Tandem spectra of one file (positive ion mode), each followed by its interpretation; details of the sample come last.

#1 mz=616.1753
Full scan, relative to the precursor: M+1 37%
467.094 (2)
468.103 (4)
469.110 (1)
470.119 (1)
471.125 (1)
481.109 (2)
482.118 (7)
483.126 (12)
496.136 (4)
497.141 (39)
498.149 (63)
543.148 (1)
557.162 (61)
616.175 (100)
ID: Candidate ion formulas, none certain: C24H36NNaO14P+ (98% of fragment height). Retention time: 3.5 min. Energy setting: 50.

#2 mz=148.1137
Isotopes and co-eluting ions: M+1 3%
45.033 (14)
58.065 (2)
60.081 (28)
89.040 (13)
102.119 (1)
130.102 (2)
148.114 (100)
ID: Mass differences fit C3H9N to 89.040. Small ions: 60.081 C3H10N+, 58.065 C3H8N+. Retention time: 3.6 min. Energy setting: 50.

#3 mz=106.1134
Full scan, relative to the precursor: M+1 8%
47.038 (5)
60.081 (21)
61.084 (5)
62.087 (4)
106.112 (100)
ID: Composition C5H14NO+; not identified further. What was isolated is the M+2 isotope of that ion. Retention time: 3.5 min. Energy setting: 50.

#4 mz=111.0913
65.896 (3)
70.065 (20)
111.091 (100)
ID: Composition C6H11N2+; not identified further. A better scan would help confirm this. Retention time: 3.6 min. Energy setting: 50.
Fragment ions: 111.091 C6H11N2+ (precursor) | 70.065 C4H8N+ (C2H3N lost)

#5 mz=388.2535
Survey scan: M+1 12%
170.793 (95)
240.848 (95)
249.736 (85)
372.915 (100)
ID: Tentative composition C16H38NO9+. A better scan would help confirm this. Some main peaks are unassigned, so the spectrum may be mixed. Retention time: 3.5 min. Energy setting: 50.

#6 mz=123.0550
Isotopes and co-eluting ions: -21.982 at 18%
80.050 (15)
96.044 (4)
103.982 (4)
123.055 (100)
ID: Tentatively Nicotinamide, NC(=O)c1cccnc1 (C6H6N2O, [M+H]+). Retention time: 3.6 min. Energy setting: 50.
Fragment ions: 123.055 C6H7N2O+ (precursor) | 96.044 C5H6NO+ (HCN lost) | 80.050 C5H6N+ (HNCO lost)
Structure candidates for C6H6N2O [M+H]+, most likely first: Nicotinamide, NC(=O)c1cccnc1 (60%) | Isonicotinamide, NC(=O)c1ccncc1 (16%) | not listed (24%)

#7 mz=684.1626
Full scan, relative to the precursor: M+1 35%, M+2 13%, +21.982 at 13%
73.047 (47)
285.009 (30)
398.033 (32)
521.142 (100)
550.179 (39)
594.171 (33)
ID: Likely siloxane background ion. A better scan would help confirm this. Retention time: 3.6 min. Energy setting: 50.

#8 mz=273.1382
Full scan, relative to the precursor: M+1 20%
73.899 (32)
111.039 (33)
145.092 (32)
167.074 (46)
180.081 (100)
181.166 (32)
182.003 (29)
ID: Composition C19H17N2+; not identified further. A better scan would help confirm this. Some main peaks are unassigned, so the spectrum may be mixed. Retention time: 3.6 min. Energy setting: 50.

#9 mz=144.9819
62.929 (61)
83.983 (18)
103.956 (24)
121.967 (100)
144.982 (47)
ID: Likely inorganic or metal-containing ion. Retention time: 3.6 min. Energy setting: 50.

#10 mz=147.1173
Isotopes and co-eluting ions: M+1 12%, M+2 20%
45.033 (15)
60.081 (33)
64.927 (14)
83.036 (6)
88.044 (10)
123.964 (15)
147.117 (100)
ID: Mass differences fit C3H9N to 88.044. Retention time: 3.6 min. Energy setting: 50.

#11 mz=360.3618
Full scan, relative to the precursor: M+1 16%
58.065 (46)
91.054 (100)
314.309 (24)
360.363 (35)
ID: Likely Cetalkonium, CCCCCCCCCCCCCCCC[N+](C)(C)Cc1ccccc1 or a close isomer (C25H46N, [M]+). Class: Benzene and substituted derivatives. Retention time: 3.6 min. Energy setting: 50.
Fragment ions: 360.363 C25H46N+ (precursor) | 91.054 C7H7+ | 58.065 C3H8N+
Structure candidates for C25H46N [M]+, most likely first: Cetalkonium, CCCCCCCCCCCCCCCC[N+](C)(C)Cc1ccccc1 (76%) | benzyl-(2-ethyltetradecyl)-dimethylazanium, CCCCCCCCCCCCC(CC)C[N+](C)(C)Cc1ccccc1 (3%) | not listed (21%)

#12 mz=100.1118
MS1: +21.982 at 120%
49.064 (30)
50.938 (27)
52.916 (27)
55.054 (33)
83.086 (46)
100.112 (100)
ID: Composition C6H14N+; not identified further. Retention time: 3.6 min. Energy setting: 50.

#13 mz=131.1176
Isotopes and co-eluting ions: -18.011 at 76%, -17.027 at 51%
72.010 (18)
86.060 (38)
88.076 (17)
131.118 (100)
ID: Likely formula C6H14N2O ([M+H]+, ion C6H15N2O+). Retention time: 3.6 min. Energy setting: 50.
Fragment ions: 131.118 C6H15N2O+ (precursor) | 88.076 C4H10NO+ (C2H5N lost) | 86.060 C4H8NO+ (C2H7N lost)

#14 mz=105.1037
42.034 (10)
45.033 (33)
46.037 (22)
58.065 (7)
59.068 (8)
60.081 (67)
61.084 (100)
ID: Small ions: 60.081 C3H10N+, 58.065 C3H8N+, 45.033 C2H5O+. The spectrum may be mixed. Retention time: 3.6 min. Energy setting: 50.

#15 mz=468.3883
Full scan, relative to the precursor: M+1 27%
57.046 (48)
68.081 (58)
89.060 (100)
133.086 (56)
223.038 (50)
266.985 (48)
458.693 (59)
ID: Tentative composition C24H54NO7+. Some main peaks are unassigned, so the spectrum may be mixed. Retention time: 3.6 min. Energy setting: 50.

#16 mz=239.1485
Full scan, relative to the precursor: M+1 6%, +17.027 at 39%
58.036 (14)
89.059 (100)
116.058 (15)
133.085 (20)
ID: Tentatively pentaethylene glycol, OCCOCCOCCOCCOCCO (C10H22O6, [M+H]+). Retention time: 3.6 min. Energy setting: 50.
Fragment ions: 133.085 C6H13O3+ | 89.059 C4H9O2+
Structure candidates for C10H22O6 [M+H]+, most likely first: pentaethylene glycol, OCCOCCOCCOCCOCCO (59%) | not listed (41%)

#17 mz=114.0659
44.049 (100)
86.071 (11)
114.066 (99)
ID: Likely Creatinine, CN1CC(=O)NC1=N (C4H7N3O, [M+H]+). Retention time: 3.6 min. Energy setting: 50.
Fragment ions: 114.066 C4H8N3O+ (precursor) | 86.071 C3H8N3+ (CO lost) | 44.049 C2H6N+ (C2H2N2O lost)
Structure candidates for C4H7N3O [M+H]+, most likely first: Creatinine, CN1CC(=O)NC1=N (85%) | not listed (15%)

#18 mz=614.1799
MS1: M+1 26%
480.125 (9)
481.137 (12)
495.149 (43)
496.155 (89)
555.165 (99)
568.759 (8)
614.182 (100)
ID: Unknown. Retention time: 3.6 min. Energy setting: 50.

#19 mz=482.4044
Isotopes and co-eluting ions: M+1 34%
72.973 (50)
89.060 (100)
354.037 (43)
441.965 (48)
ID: Composition C25H56NO7+; not identified further. A better scan would help confirm this. Some main peaks are unassigned, so the spectrum may be mixed. Retention time: 3.6 min. Energy setting: 50.

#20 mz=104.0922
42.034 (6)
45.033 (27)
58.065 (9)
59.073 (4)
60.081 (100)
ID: Small ions: 58.065 C3H8N+. The spectrum may be mixed. Retention time: 3.5 min. Energy setting: 50.

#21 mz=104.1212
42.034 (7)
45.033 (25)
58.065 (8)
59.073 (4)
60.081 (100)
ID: No annotation. The spectrum may be mixed. Retention time: 3.5 min. Energy setting: 50.

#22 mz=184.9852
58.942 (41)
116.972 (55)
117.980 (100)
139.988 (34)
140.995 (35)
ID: Likely inorganic or metal-containing ion. Retention time: 3.5 min. Energy setting: 50.

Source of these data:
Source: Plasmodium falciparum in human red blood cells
MS platform: Thermo Orbitrap Exploris 240
Health: infected
Strain: PfD7-GFP
Material: red blood cells
Time: 12 h
Dose: 41 µM
This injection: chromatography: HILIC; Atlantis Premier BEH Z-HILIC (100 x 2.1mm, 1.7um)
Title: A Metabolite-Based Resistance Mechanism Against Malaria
